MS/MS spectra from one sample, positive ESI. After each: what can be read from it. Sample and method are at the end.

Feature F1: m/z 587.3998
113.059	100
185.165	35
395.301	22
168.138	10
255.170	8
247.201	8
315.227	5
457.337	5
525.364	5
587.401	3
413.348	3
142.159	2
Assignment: C29H55N4O8+; most likely C29H54N4O8 as [M+H]+. No structure assigned. Estimated probability 0.89. Retention 261 s.
Annotated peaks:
  587.401 = C29H55N4O8+ (precursor)
  525.364 = C27H49N4O6+ loss of C2H6O2
  457.337 = C23H45N4O5+
  315.227 = C16H31N2O4+
  255.170 = C13H23N2O3+
  247.201 = C12H27N2O3+
  185.165 = C10H21N2O+
  168.138 = C10H18NO+
  113.059 = C6H9O2+

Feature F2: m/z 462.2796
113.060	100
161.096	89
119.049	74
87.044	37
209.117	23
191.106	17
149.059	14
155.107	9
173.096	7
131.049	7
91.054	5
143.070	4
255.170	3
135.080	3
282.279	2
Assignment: C21H40N3O8+; most likely C21H36N2O8 as [M+NH4]+. No structure assigned. Likely class: Carboxylic acids and derivatives. This ion alone may not settle the call. Estimated probability 0.75. Retention 261 s.
Annotated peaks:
  209.117 = C12H17O3+
  191.106 = C12H15O2+
  173.096 = C12H13O+
  161.096 = C11H13O+
  155.107 = C9H15O2+
  149.059 = C9H9O2+
  143.070 = C7H11O3+
  131.049 = C9H7O+
  119.049 = C8H7O+
  113.060 = C6H9O2+
  91.054 = C7H7+
  87.044 = C4H7O2+

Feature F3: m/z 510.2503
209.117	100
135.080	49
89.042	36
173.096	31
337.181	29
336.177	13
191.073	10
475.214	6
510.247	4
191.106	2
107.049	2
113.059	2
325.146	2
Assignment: Tentative composition C23H38N2NaO9+. What was isolated is the M+1 isotope of that ion. Estimated probability 0.72. Retention 262 s.

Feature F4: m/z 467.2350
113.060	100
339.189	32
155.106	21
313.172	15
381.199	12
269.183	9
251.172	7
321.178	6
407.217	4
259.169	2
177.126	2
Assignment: C21H36N2NaO8+; most likely C21H36N2O8 as [M+Na]+. No structure assigned. A better scan would help confirm this. Estimated probability 0.78. Retention 262 s.
Annotated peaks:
  381.199 = C17H30N2NaO6+ loss of C4H6O2
  339.189 = C15H28N2NaO5+
  321.178 = C15H26N2NaO4+
  313.172 = C13H26N2NaO5+
  269.183 = C12H26N2NaO3+
  251.172 = C12H24N2NaO2+
  155.106 = C9H15O2+
  113.060 = C6H9O2+

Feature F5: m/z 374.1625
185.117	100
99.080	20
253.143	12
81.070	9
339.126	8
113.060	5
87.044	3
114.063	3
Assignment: C17H28NO6S+; most likely C17H24O6S as [M+NH4]+. No structure assigned. Estimated probability 0.89. Retention 265 s.
Annotated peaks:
  339.126 = C17H23O5S+ loss of H2O + NH3
  253.143 = C14H21O4+
  185.117 = C10H17O3+
  113.060 = C6H9O2+
  99.080 = C6H11O+
  81.070 = C6H9+

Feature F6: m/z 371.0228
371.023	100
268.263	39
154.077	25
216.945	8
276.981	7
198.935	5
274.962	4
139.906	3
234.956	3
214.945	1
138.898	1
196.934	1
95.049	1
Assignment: Reads as inorganic or metal-containing ion. A better scan would help confirm this. Estimated probability 0.78. Retention 265 s.

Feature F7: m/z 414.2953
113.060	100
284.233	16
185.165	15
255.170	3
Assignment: Tentative composition C21H40N3O5+. Estimated probability 0.61. Retention 266 s.
Annotated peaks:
  284.233 = C15H30N3O2+
  185.165 = C10H21N2O+
  113.060 = C6H9O2+

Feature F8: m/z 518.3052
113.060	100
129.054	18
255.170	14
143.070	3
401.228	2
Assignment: C24H44N3O9+; most likely C24H40N2O9 as [M+NH4]+. No structure assigned. Likely class: Carboxylic acids and derivatives. Estimated probability 0.86. Retention 267 s.
Annotated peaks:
  255.170 = C13H23N2O3+
  129.054 = C6H9O3+
  113.060 = C6H9O2+

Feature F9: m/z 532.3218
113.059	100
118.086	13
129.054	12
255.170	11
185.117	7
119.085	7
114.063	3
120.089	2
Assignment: Tentative composition C25H46N3O9+. Estimated probability 0.51. Retention 268 s.
Annotated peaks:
  255.170 = C13H23N2O3+
  185.117 = C10H17O3+
  129.054 = C6H9O3+
  119.085 = C9H11+
  118.086 = C5H12NO2+
  113.059 = C6H9O2+

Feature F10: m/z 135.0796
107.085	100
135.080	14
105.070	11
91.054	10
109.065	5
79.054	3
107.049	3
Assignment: C9H11O+; most likely C9H10O as [M+H]+. No structure assigned. Estimated probability 0.88. Retention 268 s.
Annotated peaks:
  135.080 = C9H11O+ (precursor)
  109.065 = C7H9O+ loss of C2H2
  107.085 = C8H11+ loss of CO
  105.070 = C8H9+ loss of CH2O
  91.054 = C7H7+ loss of C2H4O
Possible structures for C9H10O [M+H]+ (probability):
  3,4-Dimethylbenzaldehyde, Cc1ccc(C=O)cc1C (0.15)
  2,4-Dimethylbenzaldehyde, Cc1ccc(C=O)c(C)c1 (0.07)
  3,5-Dimethylbenzaldehyde, Cc1cc(C)cc(C=O)c1 (0.04)
  other (0.74)

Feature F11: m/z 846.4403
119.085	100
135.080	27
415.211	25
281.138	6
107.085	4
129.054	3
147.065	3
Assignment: Tentative composition C48H64NO12+. This ion alone may not settle the call. Estimated probability 0.66. Retention 269 s.
Annotated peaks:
  415.211 = C24H31O6+
  281.138 = C15H21O5+
  135.080 = C9H11O+
  119.085 = C9H11+
  107.085 = C8H11+

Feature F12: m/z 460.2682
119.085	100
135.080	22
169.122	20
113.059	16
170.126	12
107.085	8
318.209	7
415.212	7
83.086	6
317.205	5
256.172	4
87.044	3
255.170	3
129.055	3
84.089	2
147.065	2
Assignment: [M+Na]+ of C25H35N5O2; best candidate, uncertain: N=C(N)c1ccc(OCCCC2CCN(CCCOc3ccc(C(=N)N)cc3)CC2)cc1. A better scan would help confirm this. Estimated probability 0.56. Retention 271 s.
Annotated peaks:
  415.212 = C23H28N4NaO2+ loss of C2H7N
  170.126 = C6H17N3NaO+
  169.122 = C10H17O2+
  135.080 = C9H11O+
  119.085 = C9H11+
  113.059 = C6H9O2+
  107.085 = C8H11+
  83.086 = C6H11+
Possible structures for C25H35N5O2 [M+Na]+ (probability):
  N=C(N)c1ccc(OCCCC2CCN(CCCOc3ccc(C(=N)N)cc3)CC2)cc1 (0.56)
  other (0.44)

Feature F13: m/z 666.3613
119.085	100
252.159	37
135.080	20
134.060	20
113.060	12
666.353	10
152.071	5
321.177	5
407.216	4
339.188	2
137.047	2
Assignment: Small ions: 152.071 C8H10NO2+, 135.080 C9H11O+, 119.085 C9H11+, 113.060 C6H9O2+. Formula candidates: C38H52NO9+ (90% of fragment height). Retention 271 s.

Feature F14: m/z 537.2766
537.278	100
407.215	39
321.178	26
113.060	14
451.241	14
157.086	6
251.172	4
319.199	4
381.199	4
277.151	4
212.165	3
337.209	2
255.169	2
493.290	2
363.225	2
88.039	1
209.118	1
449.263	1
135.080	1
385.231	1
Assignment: Small ions: 157.086 C8H13O3+, 113.060 C6H9O2+. Retention 272 s.

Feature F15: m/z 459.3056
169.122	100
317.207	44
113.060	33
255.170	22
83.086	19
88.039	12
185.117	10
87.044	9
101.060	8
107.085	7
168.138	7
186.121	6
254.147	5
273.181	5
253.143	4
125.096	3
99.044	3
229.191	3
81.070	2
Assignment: Tentative composition C23H43N2O7+. Estimated probability 0.51. Retention 273 s.
Annotated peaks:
  317.207 = C15H29N2O5+
  273.181 = C13H25N2O4+
  255.170 = C13H23N2O3+
  253.143 = C14H21O4+
  185.117 = C10H17O3+
  169.122 = C10H17O2+
  168.138 = C10H18NO+
  113.060 = C6H9O2+
  107.085 = C8H11+
  101.060 = C5H9O2+
  88.039 = C3H6NO2+
  87.044 = C4H7O2+
  83.086 = C6H11+

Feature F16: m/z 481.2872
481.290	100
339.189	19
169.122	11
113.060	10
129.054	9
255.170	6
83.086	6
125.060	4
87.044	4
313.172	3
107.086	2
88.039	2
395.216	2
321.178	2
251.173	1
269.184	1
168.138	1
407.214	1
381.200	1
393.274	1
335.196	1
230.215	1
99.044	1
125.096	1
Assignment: Small ions: 168.138 C10H18NO+, 129.054 C6H9O3+, 125.060 C7H9O2+, 113.060 C6H9O2+, 107.086 C8H11+, 88.039 C3H6NO2+, 87.044 C4H7O2+, 83.086 C6H11+. Formula candidates: C23H42N2NaO7+ (100% of fragment height). Retention 274 s.

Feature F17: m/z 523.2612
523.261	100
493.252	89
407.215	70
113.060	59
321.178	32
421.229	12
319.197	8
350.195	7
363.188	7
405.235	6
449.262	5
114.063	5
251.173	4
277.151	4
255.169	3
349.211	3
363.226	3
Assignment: Tentative composition C24H40N2NaO9+. This ion alone may not settle the call. Estimated probability 0.64. Retention 274 s.
Annotated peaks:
  523.261 = C24H40N2NaO9+ (precursor)
  493.252 = C23H38N2NaO8+ loss of CH2O
  449.262 = C22H38N2NaO6+ loss of C2H2O3
  421.229 = C20H34N2NaO6+
  407.215 = C19H32N2NaO6+
  405.235 = C20H34N2NaO5+
  363.188 = C17H28N2NaO5+
  350.195 = C19H28NO5+
  321.178 = C15H26N2NaO4+
  319.197 = C16H28N2NaO3+
  277.151 = C13H22N2NaO3+
  251.173 = C12H24N2NaO2+
  113.060 = C6H9O2+

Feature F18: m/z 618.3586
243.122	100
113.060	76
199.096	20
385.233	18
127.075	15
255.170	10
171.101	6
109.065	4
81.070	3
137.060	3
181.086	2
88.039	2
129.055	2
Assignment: Formula candidates: C27H57NO12P+ (94% of fragment height). If right, neutral C27H56NO12P, [M+H]+. Assuming C27H57NO12P+: fragments: 385.233 C17H38O7P+, 243.122 C12H19O5+, 199.096 C10H15O4+, 171.101 C9H15O3+, 127.075 C7H11O2+, 113.060 C6H9O2+, 109.065 C7H9O+. Retention 275 s.

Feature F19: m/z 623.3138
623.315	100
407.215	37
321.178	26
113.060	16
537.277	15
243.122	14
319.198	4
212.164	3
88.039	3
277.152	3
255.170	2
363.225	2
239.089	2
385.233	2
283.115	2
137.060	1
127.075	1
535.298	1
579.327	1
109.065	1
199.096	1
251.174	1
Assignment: Small ions: 113.060 C6H9O2+, 88.039 C3H6NO2+. Retention 276 s.

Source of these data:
Species: Homo sapiens
Mass spectrometer: Q Exactive
Study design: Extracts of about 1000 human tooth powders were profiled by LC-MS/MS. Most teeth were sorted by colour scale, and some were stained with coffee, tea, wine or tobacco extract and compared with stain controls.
Material: tooth powder
Extract: methanol-water (1:1)
Method: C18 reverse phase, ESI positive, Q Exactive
Clinical group: no disease reported
Data set: phase2 1000 teeth
Keywords: Teeth, Stains
